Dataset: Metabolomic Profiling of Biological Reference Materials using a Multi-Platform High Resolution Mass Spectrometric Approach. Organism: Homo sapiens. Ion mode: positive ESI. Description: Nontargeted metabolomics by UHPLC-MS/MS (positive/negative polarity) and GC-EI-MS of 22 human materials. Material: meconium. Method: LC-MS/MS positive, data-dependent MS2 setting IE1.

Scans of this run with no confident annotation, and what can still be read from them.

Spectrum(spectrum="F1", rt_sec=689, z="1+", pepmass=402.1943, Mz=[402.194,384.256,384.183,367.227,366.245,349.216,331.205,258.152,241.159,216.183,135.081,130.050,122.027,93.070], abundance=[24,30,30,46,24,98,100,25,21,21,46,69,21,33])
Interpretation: Neutral losses: H2O to 384.183. By mass alone: 135.081 C9H11O+, 130.050 C5H8NO3+, 93.070 C7H9+. No formula scored well. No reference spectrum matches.

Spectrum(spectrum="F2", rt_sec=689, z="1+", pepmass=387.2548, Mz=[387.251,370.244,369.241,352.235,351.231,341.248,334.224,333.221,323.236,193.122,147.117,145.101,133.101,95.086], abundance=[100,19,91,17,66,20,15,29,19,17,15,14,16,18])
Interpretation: The ion is C24H35O4+. Class: Steroids and steroid derivatives. Estimated probability 1.00.
Annotated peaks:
- 387.251 C24H35O4+ (precursor)
- 351.231 C24H31O2+
- 341.248 C23H33O2+
- 333.221 C24H29O+
- 323.236 C23H31O+
- 193.122 C12H17O2+
- 147.117 C11H15+
- 145.101 C11H13+
- 133.101 C10H13+
- 95.086 C7H11+

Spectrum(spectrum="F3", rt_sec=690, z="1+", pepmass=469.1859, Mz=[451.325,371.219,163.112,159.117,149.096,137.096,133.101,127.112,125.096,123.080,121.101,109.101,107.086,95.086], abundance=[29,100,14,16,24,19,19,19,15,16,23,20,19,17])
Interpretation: By mass alone: 163.112 C11H15O+, 159.117 C12H15+, 149.096 C10H13O+, 137.096 C9H13O+, 133.101 C10H13+, 127.112 C8H15O+, 125.096 C8H13O+, 123.080 C8H11O+, 121.101 C9H13+, 109.101 C8H13+, 107.086 C8H11+, 95.086 C7H11+. Ranked ion formulas (unconfirmed): C21H34NaO8S+ (94% of fragment height). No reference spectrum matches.

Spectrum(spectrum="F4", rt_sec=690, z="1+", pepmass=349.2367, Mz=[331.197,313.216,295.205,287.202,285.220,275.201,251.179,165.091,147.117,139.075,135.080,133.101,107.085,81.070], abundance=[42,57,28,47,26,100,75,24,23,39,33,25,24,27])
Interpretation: Ion C21H33O4+, likely [M+H]+ of C21H32O4; structure open. Estimated probability 0.85.
Possible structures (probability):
- Alfadolone, CC12CC(=O)C3C(CCC4CC(O)CCC43C)C1CCC2C(=O)CO as [M+H]+ 0.30
- CC(=O)C1(O)CCC2C3CCC4CC(O)CCC4(C)C3C(=O)CC21C as [M+H]+ 0.13
- CC(O)C1CCC2C3=CC(=O)C4CC(O)C(O)CC4(C)C3CCC21C as [M+H]+ 0.12
- Cortolone, CC12CCC(O)CC1CCC1C2C(=O)CC2(C)C1CCC2(O)C(O)CO as [M+H-H2O]+ 0.06
- CC(=O)C1CCC2C3CCC4CC(O)C(O)CC4(C)C3C(=O)CC12C as [M+H]+ 0.04
- none of these 0.35
Annotated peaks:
- 313.216 C21H29O2+
- 295.205 C21H27O+
- 287.202 C19H27O2+
- 285.220 C20H29O+
- 275.201 C18H27O2+
- 251.179 C19H23+
- 165.091 C10H13O2+
- 147.117 C11H15+
- 139.075 C8H11O2+
- 135.080 C9H11O+
- 133.101 C10H13+
- 107.085 C8H11+
- 81.070 C6H9+

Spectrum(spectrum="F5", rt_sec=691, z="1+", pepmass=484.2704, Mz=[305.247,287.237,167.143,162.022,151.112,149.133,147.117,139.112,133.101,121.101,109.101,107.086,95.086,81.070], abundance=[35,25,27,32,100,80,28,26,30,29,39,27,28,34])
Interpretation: By mass alone: 167.143 C11H19O+, 151.112 C10H15O+, 149.133 C11H17+, 147.117 C11H15+, 139.112 C9H15O+, 133.101 C10H13+, 121.101 C9H13+, 109.101 C8H13+, 107.086 C8H11+, 95.086 C7H11+, 81.070 C6H9+. Ranked ion formulas (unconfirmed): C28H38NO6+ (95% of fragment height). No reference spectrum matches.

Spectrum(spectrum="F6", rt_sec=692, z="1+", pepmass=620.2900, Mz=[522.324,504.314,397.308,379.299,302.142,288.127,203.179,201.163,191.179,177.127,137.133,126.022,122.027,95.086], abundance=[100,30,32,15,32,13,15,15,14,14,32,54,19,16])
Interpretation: By mass alone: 137.133 C10H17+, 95.086 C7H11+. No formula scored well. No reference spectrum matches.

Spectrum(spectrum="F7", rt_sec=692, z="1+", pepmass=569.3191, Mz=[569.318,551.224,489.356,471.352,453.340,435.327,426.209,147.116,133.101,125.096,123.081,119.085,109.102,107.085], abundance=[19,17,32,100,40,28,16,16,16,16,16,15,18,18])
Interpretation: By mass alone: 147.116 C11H15+, 133.101 C10H13+, 125.096 C8H13O+, 123.081 C8H11O+, 119.085 C9H11+, 109.102 C8H13+, 107.085 C8H11+. No formula scored well. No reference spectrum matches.

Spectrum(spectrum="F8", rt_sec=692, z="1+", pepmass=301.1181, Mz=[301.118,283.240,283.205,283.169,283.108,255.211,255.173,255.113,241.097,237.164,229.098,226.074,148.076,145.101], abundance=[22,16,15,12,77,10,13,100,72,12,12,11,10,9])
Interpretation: Best ion formula, uncertain: C16H17N2O4+. This scan alone may not settle the call. Estimated probability 0.70.
Possible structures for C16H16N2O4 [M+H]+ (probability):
- C=CC1=C(C)C(=CC2=NC(=O)C(CCC(=O)O)=C2C)NC1=O 0.10
- none of these 0.90
Annotated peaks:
- 301.118 C16H17N2O4+ (precursor)
- 283.108 C16H15N2O3+
- 255.113 C15H15N2O2+
- 241.097 C14H13N2O2+
- 229.098 C13H13N2O2+
- 226.074 C13H10N2O2+•
- 148.076 C9H10NO+
- 145.101 C11H13+

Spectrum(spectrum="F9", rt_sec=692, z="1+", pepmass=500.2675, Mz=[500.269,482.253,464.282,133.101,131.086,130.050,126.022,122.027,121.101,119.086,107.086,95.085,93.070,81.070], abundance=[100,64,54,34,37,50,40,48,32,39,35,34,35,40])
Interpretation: Best ion formula, uncertain: C25H42NO7S+. Estimated probability 0.63.
Annotated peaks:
- 500.269 C25H42NO7S+ (precursor)
- 133.101 C10H13+
- 131.086 C10H11+
- 130.050 C5H8NO3+
- 126.022 C2H8NO3S+
- 122.027 C3H8NO2S+
- 121.101 C9H13+
- 119.086 C9H11+
- 107.086 C8H11+
- 95.085 C7H11+
- 93.070 C7H9+
- 81.070 C6H9+

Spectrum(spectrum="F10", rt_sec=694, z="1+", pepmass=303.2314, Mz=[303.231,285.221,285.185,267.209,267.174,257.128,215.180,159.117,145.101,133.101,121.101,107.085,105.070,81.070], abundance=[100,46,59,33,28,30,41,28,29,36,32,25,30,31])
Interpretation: The ion is C20H31O2+. Estimated probability 1.00.
Annotated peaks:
- 303.231 C20H31O2+ (precursor)
- 285.221 C20H29O+
- 215.180 C16H23+
- 159.117 C12H15+
- 145.101 C11H13+
- 133.101 C10H13+
- 121.101 C9H13+
- 107.085 C8H11+
- 105.070 C8H9+
- 81.070 C6H9+

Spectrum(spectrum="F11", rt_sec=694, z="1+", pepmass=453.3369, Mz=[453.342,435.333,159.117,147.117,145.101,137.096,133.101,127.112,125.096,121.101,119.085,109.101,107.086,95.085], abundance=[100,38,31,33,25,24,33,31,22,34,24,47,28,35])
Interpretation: By mass alone: 159.117 C12H15+, 147.117 C11H15+, 145.101 C11H13+, 137.096 C9H13O+, 133.101 C10H13+, 127.112 C8H15O+, 125.096 C8H13O+, 121.101 C9H13+, 119.085 C9H11+, 109.101 C8H13+, 107.086 C8H11+, 95.085 C7H11+. No formula scored well. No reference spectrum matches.

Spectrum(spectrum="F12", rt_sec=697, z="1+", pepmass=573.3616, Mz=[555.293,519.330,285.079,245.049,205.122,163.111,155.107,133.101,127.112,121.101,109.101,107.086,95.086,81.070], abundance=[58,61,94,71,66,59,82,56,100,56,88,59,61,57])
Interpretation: Best ion formula, uncertain: C30H53O10+. This ion alone may not settle the call. Estimated probability 0.51.
Annotated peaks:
- 519.330 C30H47O7+
- 205.122 C13H17O2+
- 163.111 C11H15O+
- 155.107 C9H15O2+
- 133.101 C10H13+
- 127.112 C8H15O+
- 121.101 C9H13+
- 109.101 C8H13+
- 107.086 C8H11+
- 95.086 C7H11+
- 81.070 C6H9+

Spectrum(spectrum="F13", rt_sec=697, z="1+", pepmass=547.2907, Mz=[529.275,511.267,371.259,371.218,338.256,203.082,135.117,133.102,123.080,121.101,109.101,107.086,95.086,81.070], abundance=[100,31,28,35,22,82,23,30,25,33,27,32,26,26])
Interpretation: Neutral losses: C6H8O6 to 371.259. By mass alone: 135.117 C10H15+, 133.102 C10H13+, 123.080 C8H11O+, 121.101 C9H13+, 109.101 C8H13+, 107.086 C8H11+, 95.086 C7H11+, 81.070 C6H9+. No formula scored well. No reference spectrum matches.

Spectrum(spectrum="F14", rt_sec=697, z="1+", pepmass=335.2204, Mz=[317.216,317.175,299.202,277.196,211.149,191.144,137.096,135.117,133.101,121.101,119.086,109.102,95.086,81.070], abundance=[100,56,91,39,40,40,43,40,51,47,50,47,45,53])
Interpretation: Best ion formula, uncertain: C20H31O4+. Estimated probability 0.86.
Annotated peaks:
- 191.144 C13H19O+
- 137.096 C9H13O+
- 135.117 C10H15+
- 133.101 C10H13+
- 121.101 C9H13+
- 119.086 C9H11+
- 109.102 C8H13+
- 95.086 C7H11+
- 81.070 C6H9+

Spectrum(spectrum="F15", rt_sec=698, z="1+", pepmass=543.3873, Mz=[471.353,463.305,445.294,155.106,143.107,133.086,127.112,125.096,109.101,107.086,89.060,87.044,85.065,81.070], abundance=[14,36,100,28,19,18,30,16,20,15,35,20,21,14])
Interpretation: By mass alone: 155.106 C9H15O2+, 143.107 C8H15O2+, 133.086 C6H13O3+, 127.112 C8H15O+, 125.096 C8H13O+, 109.101 C8H13+, 107.086 C8H11+, 89.060 C4H9O2+, 87.044 C4H7O2+, 85.065 C5H9O+, 81.070 C6H9+. Commonly read as 133.086 (polyethylene glycol unit), 89.060 (polyethylene glycol unit), though other structures fit. Ranked ion formulas (unconfirmed): C30H55O8+ (92% of fragment height). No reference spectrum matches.
